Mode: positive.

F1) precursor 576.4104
mz: 133.0862, int: 999 <C6H13O3+>; mz: 277.2166, int: 902 <C18H29O2+>; mz: 233.1904, int: 465 <C16H25O+>; mz: 165.0913, int: 372 <C10H13O2+>; mz: 177.1125, int: 268 <C8H17O4+>; mz: 121.0649, int: 249 <C8H9O+>; mz: 209.1176, int: 166 <C12H17O3+>; mz: 147.0806, int: 135 <C10H11O+>; mz: 447.2595, int: 133 <C22H39O9+ loss of C8H19N>; mz: 321.2431, int: 101; mz: 559.3846, int: 77 <C30H55O9+ loss of NH3>; mz: 191.1071, int: 67 <C12H15O2+>; mz: 259.2061, int: 56 <C18H27O+>; mz: 131.0706, int: 55 <C6H11O3+>; mz: 221.1387, int: 54 <C10H21O5+>; mz: 149.0963, int: 45 <C10H13O+>; mz: 211.1336, int: 38; mz: 167.1070, int: 35; mz: 235.1329, int: 32; mz: 175.0968, int: 30; mz: 359.2058, int: 27; mz: 303.2323, int: 27; mz: 193.1226, int: 24; mz: 315.1811, int: 24; mz: 275.2377, int: 23; mz: 403.2330, int: 22; mz: 163.1119, int: 22; mz: 231.1745, int: 19; mz: 255.1600, int: 17; mz: 253.1437, int: 14; mz: 119.0493, int: 12; mz: 279.1593, int: 11; mz: 515.3597, int: 11; mz: 576.4114, int: 11 <precursor>
Tentatively Anapoe-X-114, CC(C)(C)CC(C)(C)c1ccc(OCCOCCOCCOCCOCCOCCOCCOCCO)cc1 (C30H54O9, [M+NH4]+). Class: Benzene and substituted derivatives. (p = 0.61). Observed at 13.5 min.
Possible structures for C30H54O9 [M+NH4]+ (probability): Anapoe-X-114, CC(C)(C)CC(C)(C)c1ccc(OCCOCCOCCOCCOCCOCCOCCOCCO)cc1, p=0.61; not listed, p=0.39

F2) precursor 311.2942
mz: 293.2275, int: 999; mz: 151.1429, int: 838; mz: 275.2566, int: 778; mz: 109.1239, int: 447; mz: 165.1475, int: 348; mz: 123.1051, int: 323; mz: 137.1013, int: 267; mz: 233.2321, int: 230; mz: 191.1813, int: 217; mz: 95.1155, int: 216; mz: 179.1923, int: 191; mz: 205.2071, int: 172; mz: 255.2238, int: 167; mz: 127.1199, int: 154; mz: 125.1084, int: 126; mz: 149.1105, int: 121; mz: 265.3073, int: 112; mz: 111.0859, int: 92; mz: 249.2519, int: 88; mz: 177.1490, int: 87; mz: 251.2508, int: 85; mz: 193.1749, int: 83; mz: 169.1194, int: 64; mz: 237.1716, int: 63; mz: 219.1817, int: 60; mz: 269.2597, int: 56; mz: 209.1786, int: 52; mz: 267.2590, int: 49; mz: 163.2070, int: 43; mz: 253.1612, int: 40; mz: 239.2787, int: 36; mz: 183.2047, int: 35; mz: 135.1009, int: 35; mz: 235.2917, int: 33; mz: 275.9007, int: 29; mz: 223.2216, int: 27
Tentative composition C20H39O2+. Much of the strong signal is not assigned to this ion. Observed at 13.6 min.

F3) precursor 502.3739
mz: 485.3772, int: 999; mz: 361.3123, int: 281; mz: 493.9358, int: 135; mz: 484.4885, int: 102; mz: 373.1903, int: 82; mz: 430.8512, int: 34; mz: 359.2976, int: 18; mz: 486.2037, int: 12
The ion is C27H52NO7+. This scan alone may not settle the call. Much of the strong signal is not assigned to this ion. Observed at 13.6 min.

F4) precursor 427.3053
mz: 121.0650, int: 999 <C8H9O+>; mz: 165.0913, int: 515 <C10H13O2+>; mz: 233.1905, int: 467 <C16H25O+ loss of C8H18O5>; mz: 133.0862, int: 388; mz: 277.2165, int: 226 <C18H29O2+ loss of C6H14O4>; mz: 147.0807, int: 186 <C10H11O+>; mz: 313.1766, int: 95; mz: 209.1174, int: 75 <C12H17O3+>; mz: 93.0698, int: 56 <C7H9+>; mz: 340.1636, int: 48; mz: 149.0962, int: 47 <C10H13O+>; mz: 135.0811, int: 34; mz: 119.0493, int: 33; mz: 315.1802, int: 33; mz: 177.1121, int: 30; mz: 177.1272, int: 26; mz: 123.1175, int: 21; mz: 163.1123, int: 20; mz: 119.0857, int: 20; mz: 149.0603, int: 20; mz: 135.1167, int: 13; mz: 95.0856, int: 12; mz: 149.1332, int: 12; mz: 123.0423, int: 11; mz: 91.0540, int: 11; mz: 227.1293, int: 11; mz: 177.0883, int: 11
Tentatively CC(C)(C)CC(C)(C)c1ccc(OCCOCCOCCOCCOCCO)cc1 (C24H42O6, [M+H]+). Class: Benzene and substituted derivatives. (p = 0.67). Observed at 13.6 min.
Possible structures for C24H42O6 [M+H]+ (probability): CC(C)(C)CC(C)(C)c1ccc(OCCOCCOCCOCCOCCO)cc1, p=0.67; CCCCCC(C)(C)c1ccc(OCCOCCOCCOCCOCCO)cc1, p=0.04; not listed, p=0.29

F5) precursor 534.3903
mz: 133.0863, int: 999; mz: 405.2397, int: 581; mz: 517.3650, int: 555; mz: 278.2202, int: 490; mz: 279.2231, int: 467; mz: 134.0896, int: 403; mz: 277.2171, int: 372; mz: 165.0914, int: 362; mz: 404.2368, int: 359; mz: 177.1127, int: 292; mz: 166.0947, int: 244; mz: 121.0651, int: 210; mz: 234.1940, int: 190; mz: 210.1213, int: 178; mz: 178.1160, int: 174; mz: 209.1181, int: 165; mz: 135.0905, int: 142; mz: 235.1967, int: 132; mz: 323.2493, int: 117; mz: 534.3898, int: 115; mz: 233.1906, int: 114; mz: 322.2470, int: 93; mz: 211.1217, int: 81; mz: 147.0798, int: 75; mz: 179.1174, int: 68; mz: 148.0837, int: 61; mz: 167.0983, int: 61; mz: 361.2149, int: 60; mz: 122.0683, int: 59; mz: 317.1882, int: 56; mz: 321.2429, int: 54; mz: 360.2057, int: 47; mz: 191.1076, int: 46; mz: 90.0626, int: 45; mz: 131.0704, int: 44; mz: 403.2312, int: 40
Precursor loses NH3 to 517.3650. Tentative formulas, best first: C30H52N3O5+ (score 0.71, explains 69%). If C30H52N3O5+: fragment formulas: 517.3650 C30H49N2O5+, 405.2397 C22H33N2O5+, 321.2429 C20H33O3+, 277.2171 C18H29O2+, 233.1906 C16H25O+, 209.1181 C12H17O3+, 191.1076 C12H15O2+, 165.0914 C10H13O2+, 147.0798 C10H11O+, 131.0704 C6H11O3+, 121.0651 C8H9O+. Observed at 13.6 min.

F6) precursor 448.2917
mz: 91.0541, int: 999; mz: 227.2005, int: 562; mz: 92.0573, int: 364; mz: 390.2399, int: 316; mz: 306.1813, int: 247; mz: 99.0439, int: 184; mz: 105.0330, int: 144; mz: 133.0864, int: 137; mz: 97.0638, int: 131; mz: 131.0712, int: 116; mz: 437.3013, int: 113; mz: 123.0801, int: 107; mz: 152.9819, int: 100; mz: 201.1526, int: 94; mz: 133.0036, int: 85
By mass alone: 133.0864 C6H13O3+, 91.0541 C7H7+. Observed at 13.7 min.

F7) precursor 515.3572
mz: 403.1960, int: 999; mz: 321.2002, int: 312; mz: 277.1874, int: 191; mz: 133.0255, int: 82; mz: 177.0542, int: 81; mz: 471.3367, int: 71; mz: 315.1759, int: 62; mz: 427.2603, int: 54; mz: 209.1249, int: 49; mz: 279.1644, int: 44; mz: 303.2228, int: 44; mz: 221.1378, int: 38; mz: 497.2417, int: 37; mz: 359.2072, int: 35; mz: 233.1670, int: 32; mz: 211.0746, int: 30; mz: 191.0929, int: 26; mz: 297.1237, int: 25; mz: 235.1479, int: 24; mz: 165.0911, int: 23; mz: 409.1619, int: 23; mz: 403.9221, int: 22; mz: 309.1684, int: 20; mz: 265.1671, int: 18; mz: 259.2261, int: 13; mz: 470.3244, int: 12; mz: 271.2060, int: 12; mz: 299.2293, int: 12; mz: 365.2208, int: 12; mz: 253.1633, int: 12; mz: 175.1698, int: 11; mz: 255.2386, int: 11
The ion is C28H51O8+. This scan alone may not settle the call. Much of the strong signal is not assigned to this ion. Observed at 13.7 min.

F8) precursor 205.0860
mz: 177.1277, int: 999; mz: 135.0807, int: 636 <C9H11O+ loss of C3H2O2>; mz: 177.0914, int: 577 <C11H13O2+ loss of CO>; mz: 149.0963, int: 235 <C10H13O+ loss of C2O2>; mz: 205.0888, int: 210; mz: 149.1328, int: 169; mz: 121.1013, int: 166 <C9H13+ loss of C3O3>; mz: 135.1170, int: 161; mz: 149.0594, int: 146 <C9H9O2+ loss of C3H4O>; mz: 107.0492, int: 123 <C7H7O+ loss of C5H6O2>; mz: 163.1119, int: 113; mz: 107.0853, int: 87 <C8H11+ loss of C4H2O3>; mz: 163.1488, int: 73; mz: 123.1165, int: 69; mz: 159.0810, int: 68 <C11H11O+ loss of CH2O2>; mz: 187.1119, int: 67; mz: 109.1012, int: 62; mz: 163.0754, int: 37; mz: 95.0854, int: 32; mz: 177.0580, int: 29; mz: 176.0850, int: 26
Tentative composition C12H13O3+. (p = 0.71). Observed at 13.7 min.

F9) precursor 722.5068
mz: 133.0862, int: 999 <C6H13O3+>; mz: 291.2322, int: 844 <C19H31O2+>; mz: 247.2061, int: 604 <C17H27O+>; mz: 103.0389, int: 330 <C4H7O3+>; mz: 121.0649, int: 238 <C8H9O+>; mz: 177.1124, int: 223 <C8H17O4+>; mz: 165.0912, int: 220 <C10H13O2+>; mz: 147.0806, int: 176 <C10H11O+>; mz: 277.2168, int: 120 <C18H29O2+>; mz: 131.0704, int: 111 <C6H11O3+>; mz: 209.1178, int: 100 <C12H17O3+>; mz: 149.0964, int: 88 <C10H13O+>; mz: 233.1901, int: 85 <C16H25O+>; mz: 273.2216, int: 77 <C19H29O+>; mz: 191.1066, int: 75 <C12H15O2+>; mz: 163.1121, int: 64 <C11H15O+>; mz: 193.1227, int: 54 <C12H17O2+>; mz: 147.0655, int: 46 <C6H11O4+>; mz: 289.2530, int: 42 <C20H33O+>; mz: 175.0965, int: 42 <C8H15O4+>; mz: 335.2593, int: 34; mz: 167.1070, int: 34; mz: 135.0808, int: 30; mz: 211.1333, int: 27; mz: 117.0907, int: 26; mz: 221.1397, int: 25; mz: 317.2491, int: 21; mz: 255.1596, int: 20; mz: 119.0495, int: 16; mz: 184.0744, int: 16; mz: 245.1882, int: 15; mz: 261.2218, int: 15; mz: 235.1184, int: 13; mz: 175.1117, int: 13; mz: 91.0542, int: 13; mz: 453.9162, int: 12
Tentatively CCCCCCCCCc1ccc(OCCOCCOCCOCCOCCOCCOCCOCCOCCOCCOCCO)cc1 or a related isomer (C37H68O12, [M+NH4]+). Class: Phenol ethers. (p = 0.53). Observed at 13.7 min.
Possible structures for C37H68O12 [M+NH4]+ (probability): CCCCCCCCCc1ccc(OCCOCCOCCOCCOCCOCCOCCOCCOCCOCCOCCO)cc1, p=0.39; CCCCCCC(C)(C)c1ccc(OCCOCCOCCOCCOCCOCCOCCOCCOCCOCCOCCO)cc1, p=0.05; CCC(C)CCC(CC)c1ccc(OCCOCCOCCOCCOCCOCCOCCOCCOCCOCCOCCO)cc1, p=0.05; CCCCCC(C)(CC)c1ccc(OCCOCCOCCOCCOCCOCCOCCOCCOCCOCCOCCO)cc1, p=0.04; not listed, p=0.47

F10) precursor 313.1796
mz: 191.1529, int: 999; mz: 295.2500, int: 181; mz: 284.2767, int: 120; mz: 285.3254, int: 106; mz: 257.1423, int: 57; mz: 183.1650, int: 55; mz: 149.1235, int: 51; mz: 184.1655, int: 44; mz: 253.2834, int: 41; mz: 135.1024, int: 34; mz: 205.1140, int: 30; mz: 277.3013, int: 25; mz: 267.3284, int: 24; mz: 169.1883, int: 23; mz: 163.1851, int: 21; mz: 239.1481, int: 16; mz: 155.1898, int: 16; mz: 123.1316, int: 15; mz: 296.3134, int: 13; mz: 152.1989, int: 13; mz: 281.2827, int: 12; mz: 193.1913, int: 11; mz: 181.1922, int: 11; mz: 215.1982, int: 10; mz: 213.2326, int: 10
The ion is C20H25O3+. This scan alone may not settle the call. Much of the strong signal is not assigned to this ion. Observed at 13.8 min.

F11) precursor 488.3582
mz: 133.0862, int: 999; mz: 278.2197, int: 680; mz: 360.2108, int: 650; mz: 165.0912, int: 506 <C10H13O2+>; mz: 121.0648, int: 388 <C8H9O+>; mz: 277.2164, int: 364; mz: 359.2065, int: 358 <C18H31O7+ loss of C8H19N>; mz: 166.0945, int: 309; mz: 134.0895, int: 268; mz: 177.1126, int: 257; mz: 234.1935, int: 249; mz: 209.1174, int: 210 <C12H17O3+>; mz: 233.1910, int: 198 <C16H25O+>; mz: 472.3350, int: 192; mz: 210.1212, int: 177; mz: 122.0681, int: 151; mz: 105.0698, int: 127 <C8H9+>; mz: 377.2545, int: 112 <C19H37O7+ loss of C7H13N>; mz: 147.0805, int: 96 <C10H11O+>; mz: 178.1157, int: 87; mz: 322.2469, int: 64; mz: 148.0841, int: 55; mz: 316.1838, int: 49; mz: 272.1573, int: 48; mz: 271.1551, int: 45 <C14H23O5+>; mz: 315.1783, int: 30; mz: 260.2108, int: 28; mz: 119.0492, int: 26; mz: 215.9032, int: 26; mz: 167.1069, int: 25; mz: 485.5633, int: 24; mz: 350.3341, int: 23; mz: 335.2479, int: 22; mz: 317.7314, int: 18; mz: 317.7526, int: 18
Tentatively CC(C)(C)CC(C)(C)c1ccc(OCCOCCOCCOCCOCCOCCO)cc1 (C26H46O7, [M+NH4]+). Class: Benzene and substituted derivatives. (p = 0.64). Observed at 13.9 min.
Possible structures for C26H46O7 [M+NH4]+ (probability): CC(C)(C)CC(C)(C)c1ccc(OCCOCCOCCOCCOCCOCCO)cc1, p=0.64; not listed, p=0.36

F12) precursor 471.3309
mz: 121.0650, int: 999 <C8H9O+>; mz: 133.0862, int: 985; mz: 165.0914, int: 940 <C10H13O2+>; mz: 277.2166, int: 934 <C18H29O2+ loss of C8H18O5>; mz: 233.1905, int: 868 <C16H25O+>; mz: 147.0807, int: 281 <C10H11O+>; mz: 209.1177, int: 278 <C12H17O3+>; mz: 177.1126, int: 185; mz: 359.2068, int: 144 <C18H31O7+ loss of C8H16>; mz: 149.0964, int: 74 <C10H13O+>; mz: 271.1548, int: 53 <C14H23O5+>; mz: 315.1807, int: 46 <C16H27O6+ loss of C10H20O>; mz: 163.1122, int: 44 <C11H15O+>; mz: 93.0698, int: 37; mz: 191.1071, int: 34; mz: 119.0494, int: 32; mz: 259.2059, int: 29; mz: 135.0808, int: 23; mz: 167.1067, int: 21; mz: 163.0754, int: 20; mz: 321.2450, int: 19; mz: 207.1380, int: 16; mz: 131.0703, int: 15; mz: 227.1283, int: 15; mz: 253.1433, int: 14; mz: 193.1225, int: 13; mz: 247.2071, int: 11; mz: 231.1752, int: 11; mz: 119.0856, int: 10
Tentatively CC(C)(C)CC(C)(C)c1ccc(OCCOCCOCCOCCOCCOCCO)cc1 (C26H46O7, [M+H]+). Class: Benzene and substituted derivatives. (p = 0.67). Observed at 13.9 min.
Possible structures for C26H46O7 [M+H]+ (probability): CC(C)(C)CC(C)(C)c1ccc(OCCOCCOCCOCCOCCOCCO)cc1, p=0.67; not listed, p=0.33

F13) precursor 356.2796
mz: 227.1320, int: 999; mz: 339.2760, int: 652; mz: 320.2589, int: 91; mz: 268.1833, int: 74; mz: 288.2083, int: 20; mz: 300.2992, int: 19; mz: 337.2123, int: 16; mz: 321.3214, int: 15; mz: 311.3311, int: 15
Tentative composition C20H38NO4+. Much of the strong signal is not assigned to this ion. Observed at 14.0 min.

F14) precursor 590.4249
mz: 133.0861, int: 999; mz: 291.2321, int: 896 <C19H31O2+>; mz: 247.2060, int: 507 <C17H27O+>; mz: 165.0912, int: 409 <C10H13O2+>; mz: 103.0388, int: 389 <C4H7O3+>; mz: 121.0648, int: 318 <C8H9O+>; mz: 177.1123, int: 274; mz: 147.0806, int: 182 <C10H11O+>; mz: 209.1174, int: 160 <C12H17O3+>; mz: 277.2163, int: 142 <C18H29O2+>; mz: 233.1904, int: 78 <C16H25O+>; mz: 149.0961, int: 68 <C10H13O+>; mz: 447.2589, int: 66 <C22H39O9+ loss of C9H21N>; mz: 273.2218, int: 62 <C19H29O+>; mz: 191.1069, int: 61 <C12H15O2+>; mz: 335.2584, int: 56; mz: 131.0703, int: 53 <C6H11O3+>; mz: 163.1118, int: 46 <C11H15O+>; mz: 221.1389, int: 43; mz: 167.1069, int: 32; mz: 147.0653, int: 31; mz: 175.0967, int: 31; mz: 135.0807, int: 30; mz: 235.1192, int: 30; mz: 211.1331, int: 29; mz: 193.1229, int: 29; mz: 573.3995, int: 26; mz: 317.2479, int: 25; mz: 289.2536, int: 21; mz: 359.2071, int: 19; mz: 207.1378, int: 19; mz: 315.1812, int: 17; mz: 245.1910, int: 17; mz: 119.0489, int: 15; mz: 255.1589, int: 14; mz: 403.2309, int: 14
Tentatively CCCCCCCCCc1ccc(OCCOCCOCCOCCOCCOCCOCCOCCO)cc1 or a related isomer (C31H56O9, [M+NH4]+). (p = 0.52). Observed at 14.0 min.
Possible structures for C31H56O9 [M+NH4]+ (probability): CCCCCCCCCc1ccc(OCCOCCOCCOCCOCCOCCOCCOCCO)cc1, p=0.20; CCCCCCC(C)(C)c1ccc(OCCOCCOCCOCCOCCOCCOCCOCCO)cc1, p=0.11; not listed, p=0.69

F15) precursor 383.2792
mz: 121.0649, int: 999 <C8H9O+>; mz: 165.0912, int: 977 <C10H13O2+>; mz: 271.1542, int: 878 <C14H23O5+ (piece *c1ccc(OCCOCCOCCOCCO)cc1)>; mz: 133.0861, int: 458; mz: 209.1176, int: 257 <C12H17O3+ loss of C10H22O2>; mz: 149.0598, int: 203 <C9H9O2+>; mz: 233.1900, int: 179 <C16H25O+ (piece *CCOc1ccc(C(C)(C)CC(C)(C)C)cc1)>; mz: 277.2166, int: 179 <C18H29O2+ (piece *CCOCCOc1ccc(C(C)(C)CC(C)(C)C)cc1)>; mz: 147.0807, int: 112 <C10H11O+>; mz: 177.1123, int: 99; mz: 261.1495, int: 88; mz: 183.1022, int: 85 <C10H15O3+>; mz: 149.0967, int: 78 <C10H13O+>; mz: 227.1279, int: 70 <C12H19O4+ loss of C10H20O>; mz: 247.2430, int: 61 <C18H31+ loss of C4H8O5>; mz: 191.1075, int: 60 <C12H15O2+ loss of C10H24O3>; mz: 323.2264, int: 58; mz: 327.0794, int: 53; mz: 233.1520, int: 51; mz: 320.2573, int: 48; mz: 135.0801, int: 39; mz: 194.1156, int: 37; mz: 109.1012, int: 37; mz: 163.1120, int: 37; mz: 93.0697, int: 35; mz: 219.1368, int: 35; mz: 123.1170, int: 33; mz: 123.0416, int: 31; mz: 205.1229, int: 30; mz: 365.3193, int: 29; mz: 315.2299, int: 28; mz: 95.0849, int: 28; mz: 161.0968, int: 27; mz: 119.0493, int: 26; mz: 347.2531, int: 26; mz: 243.1387, int: 25
[M+H]+ of C22H38O5, probably Triton X-45(n=4), CC(C)(C)CC(C)(C)c1ccc(OCCOCCOCCOCCO)cc1. Class: Benzene and substituted derivatives. (p = 0.75). Observed at 14.1 min.
Possible structures for C22H38O5 [M+H]+ (probability): Triton X-45(n=4), CC(C)(C)CC(C)(C)c1ccc(OCCOCCOCCOCCO)cc1, p=0.75; not listed, p=0.25

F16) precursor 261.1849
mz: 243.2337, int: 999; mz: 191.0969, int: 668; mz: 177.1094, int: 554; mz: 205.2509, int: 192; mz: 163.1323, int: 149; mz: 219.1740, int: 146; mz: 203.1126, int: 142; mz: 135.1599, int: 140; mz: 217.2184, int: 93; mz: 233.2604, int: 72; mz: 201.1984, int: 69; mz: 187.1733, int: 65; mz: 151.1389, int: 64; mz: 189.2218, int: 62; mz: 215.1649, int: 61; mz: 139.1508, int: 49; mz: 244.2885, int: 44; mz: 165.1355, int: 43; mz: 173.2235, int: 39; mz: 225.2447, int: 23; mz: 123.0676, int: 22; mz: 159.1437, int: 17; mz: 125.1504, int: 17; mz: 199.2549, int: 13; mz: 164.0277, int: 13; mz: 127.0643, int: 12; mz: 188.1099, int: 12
The ion is C17H25O2+. This scan alone may not settle the call. Much of the strong signal is not assigned to this ion. Observed at 14.2 min.

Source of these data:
Species: Homo sapiens
Acquired on: LTQ Orbitrap Velos
Study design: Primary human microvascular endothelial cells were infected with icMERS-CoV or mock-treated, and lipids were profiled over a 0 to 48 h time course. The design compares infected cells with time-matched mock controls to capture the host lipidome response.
Extract: MPLEx chloroform phase (lipids)
Time: 0 h
Treatment: mock infection
Method: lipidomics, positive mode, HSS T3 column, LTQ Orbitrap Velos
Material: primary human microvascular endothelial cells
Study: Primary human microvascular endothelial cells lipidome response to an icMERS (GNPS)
